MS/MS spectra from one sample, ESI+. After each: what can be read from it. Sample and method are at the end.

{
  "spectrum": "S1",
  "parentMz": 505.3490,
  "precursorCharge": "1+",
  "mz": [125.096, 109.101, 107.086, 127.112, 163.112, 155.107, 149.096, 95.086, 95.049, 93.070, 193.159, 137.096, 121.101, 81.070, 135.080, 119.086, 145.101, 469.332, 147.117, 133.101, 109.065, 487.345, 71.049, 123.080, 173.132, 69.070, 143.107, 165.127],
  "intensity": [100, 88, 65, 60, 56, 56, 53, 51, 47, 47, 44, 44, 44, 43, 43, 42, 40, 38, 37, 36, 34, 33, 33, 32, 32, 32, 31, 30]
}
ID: Ranked ion formulas (unconfirmed): C25H49N2O8+ (96% of fragment height). Under C25H49N2O8+: assigned ions: 193.159 C13H21O+, 173.132 C13H17+, 165.127 C11H17O+, 163.112 C11H15O+, 155.107 C9H15O2+, 149.096 C10H13O+, 147.117 C11H15+, 145.101 C11H13+, 143.107 C8H15O2+, 137.096 C9H13O+, 135.080 C9H11O+, 133.101 C10H13+, 127.112 C8H15O+, 125.096 C8H13O+, 123.080 C8H11O+, 121.101 C9H13+, 119.086 C9H11+, 109.101 C8H13+, 109.065 C7H9O+, 107.086 C8H11+, 95.086 C7H11+, 95.049 C6H7O+, 93.070 C7H9+, 81.070 C6H9+, 71.049 C4H7O+, 69.070 C5H9+. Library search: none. Retention 4.1 min.

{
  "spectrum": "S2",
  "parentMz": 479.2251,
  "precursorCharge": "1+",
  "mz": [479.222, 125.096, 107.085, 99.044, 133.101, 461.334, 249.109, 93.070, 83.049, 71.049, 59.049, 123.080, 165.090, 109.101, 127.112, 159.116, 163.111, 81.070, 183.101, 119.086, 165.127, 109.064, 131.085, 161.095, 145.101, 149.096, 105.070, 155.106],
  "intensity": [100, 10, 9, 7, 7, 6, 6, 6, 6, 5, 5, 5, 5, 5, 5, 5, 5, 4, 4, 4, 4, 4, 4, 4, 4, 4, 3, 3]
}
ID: Fragments with one fitting formula: 159.116 C12H15+, 145.101 C11H13+, 133.101 C10H13+, 127.112 C8H15O+, 119.086 C9H11+, 109.101 C8H13+, 107.085 C8H11+, 105.070 C8H9+, 99.044 C5H7O2+, 93.070 C7H9+, 83.049 C5H7O+, 81.070 C6H9+, 71.049 C4H7O+, 59.049 C3H7O+. No formula scored well. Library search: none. Retention 4.1 min.

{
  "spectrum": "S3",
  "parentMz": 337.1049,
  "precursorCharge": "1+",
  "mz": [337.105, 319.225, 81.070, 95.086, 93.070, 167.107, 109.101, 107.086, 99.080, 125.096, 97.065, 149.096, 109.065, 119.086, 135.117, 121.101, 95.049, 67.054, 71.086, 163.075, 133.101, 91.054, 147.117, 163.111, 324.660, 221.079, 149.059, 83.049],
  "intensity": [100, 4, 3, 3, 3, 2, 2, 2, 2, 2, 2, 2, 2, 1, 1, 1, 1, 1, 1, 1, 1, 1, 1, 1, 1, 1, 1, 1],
  "ion": ["C18H18NaO5+ precursor", "", "C6H9+", "C7H11+", "C7H9+", "C10H15O2+", "C8H13+", "C8H11+", "C6H11O+", "C8H13O+", "C6H9O+", "C10H13O+", "C7H9O+", "C9H11+", "C10H15+", "C9H13+", "C6H7O+", "C5H7+", "C5H11+", "C10H11O2+", "C10H13+", "C7H7+", "C11H15+", "", "", "C10H14NaO4+", "C9H9O2+", "C5H7O+"]
}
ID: Ion C18H18NaO5+, likely [M+Na]+ of C18H18O5; structure open. Retention 4.5 min.

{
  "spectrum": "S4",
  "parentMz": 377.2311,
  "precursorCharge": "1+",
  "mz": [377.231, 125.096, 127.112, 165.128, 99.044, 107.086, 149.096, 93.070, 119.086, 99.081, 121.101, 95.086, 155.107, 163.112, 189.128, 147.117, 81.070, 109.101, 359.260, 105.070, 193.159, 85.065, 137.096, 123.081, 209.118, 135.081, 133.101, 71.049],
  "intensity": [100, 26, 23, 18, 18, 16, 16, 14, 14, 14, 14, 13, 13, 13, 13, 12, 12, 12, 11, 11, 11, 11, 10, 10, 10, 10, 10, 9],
  "ion": ["C22H33O5+ precursor", "C8H13O+", "C8H15O+", "C11H17O+", "C5H7O2+", "C8H11+", "C10H13O+", "C7H9+", "C9H11+", "C6H11O+", "C9H13+", "C7H11+", "C9H15O2+", "C11H15O+", "C13H17O+", "C11H15+", "C6H9+", "C8H13+", "", "C8H9+", "C13H21O+", "C5H9O+", "C9H13O+", "C8H11O+", "C12H17O3+", "C9H11O+", "C10H13+", "C4H7O+"]
}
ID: Ion formula probably C22H33O5+. Retention 4.7 min.

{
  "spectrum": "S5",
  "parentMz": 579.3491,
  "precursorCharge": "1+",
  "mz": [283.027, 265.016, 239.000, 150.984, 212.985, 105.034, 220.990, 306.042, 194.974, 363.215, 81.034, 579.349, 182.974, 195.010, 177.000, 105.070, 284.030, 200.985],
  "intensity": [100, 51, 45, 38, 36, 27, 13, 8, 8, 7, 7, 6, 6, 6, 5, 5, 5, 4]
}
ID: Fragments with one fitting formula: 105.070 C8H9+, 81.034 C5H5O+. No formula scored well. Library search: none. Retention 4.8 min.

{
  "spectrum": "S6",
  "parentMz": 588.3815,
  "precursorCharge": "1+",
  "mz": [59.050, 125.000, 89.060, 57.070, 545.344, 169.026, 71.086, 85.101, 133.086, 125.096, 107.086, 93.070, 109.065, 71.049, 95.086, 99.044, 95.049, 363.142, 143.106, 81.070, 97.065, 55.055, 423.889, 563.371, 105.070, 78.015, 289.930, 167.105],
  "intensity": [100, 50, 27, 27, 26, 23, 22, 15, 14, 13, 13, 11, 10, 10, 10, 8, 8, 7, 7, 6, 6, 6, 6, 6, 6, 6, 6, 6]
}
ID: Fragments with one fitting formula: 143.106 C8H15O2+, 133.086 C6H13O3+, 125.096 C8H13O+, 109.065 C7H9O+, 107.086 C8H11+, 105.070 C8H9+, 99.044 C5H7O2+, 97.065 C6H9O+, 95.086 C7H11+, 95.049 C6H7O+, 93.070 C7H9+, 89.060 C4H9O2+, 85.101 C6H13+, 81.070 C6H9+, 71.086 C5H11+, 71.049 C4H7O+, 59.050 C3H7O+, 57.070 C4H9+, 55.055 C4H7+. No formula scored well. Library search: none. Retention 5.0 min.

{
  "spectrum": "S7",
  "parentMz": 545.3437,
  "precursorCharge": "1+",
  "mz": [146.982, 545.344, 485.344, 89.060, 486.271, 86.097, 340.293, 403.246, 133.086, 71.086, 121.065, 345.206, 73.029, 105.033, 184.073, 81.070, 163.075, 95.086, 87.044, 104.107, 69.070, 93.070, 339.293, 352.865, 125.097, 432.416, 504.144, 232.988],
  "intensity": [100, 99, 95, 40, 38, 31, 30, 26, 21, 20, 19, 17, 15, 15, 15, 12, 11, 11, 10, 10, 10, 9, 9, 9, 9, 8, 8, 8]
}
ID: Precursor loses C3H9N to 486.271. Fragments with one fitting formula: 133.086 C6H13O3+, 125.097 C8H13O+, 121.065 C8H9O+, 104.107 C5H14NO+, 95.086 C7H11+, 93.070 C7H9+, 89.060 C4H9O2+, 87.044 C4H7O2+, 86.097 C5H12N+, 81.070 C6H9+, 73.029 C3H5O2+, 71.086 C5H11+, 69.070 C5H9+. No formula scored well. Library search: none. Retention 5.4 min.

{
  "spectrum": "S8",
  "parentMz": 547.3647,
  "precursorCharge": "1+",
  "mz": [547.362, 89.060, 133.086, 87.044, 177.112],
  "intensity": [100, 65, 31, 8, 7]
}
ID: Fragments with one fitting formula: 133.086 C6H13O3+, 89.060 C4H9O2+, 87.044 C4H7O2+. Ranked ion formulas (unconfirmed): C32H51O7+ (87% of fragment height). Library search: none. Retention 5.8 min.

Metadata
Source: Homo sapiens
Mass spectrometer: Q Exactive
Study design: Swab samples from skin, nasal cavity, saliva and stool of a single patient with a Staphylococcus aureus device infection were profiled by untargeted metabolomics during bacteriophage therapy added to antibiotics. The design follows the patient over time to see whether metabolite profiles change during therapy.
Material: saliva swab
Time: day 33
Extract: methanol-water (4:1)
Clinical group: Staphylococcus aureus device infection
Treatment: bacteriophage therapy with antibiotics
Method: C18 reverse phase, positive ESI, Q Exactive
Study: Bacteriophage
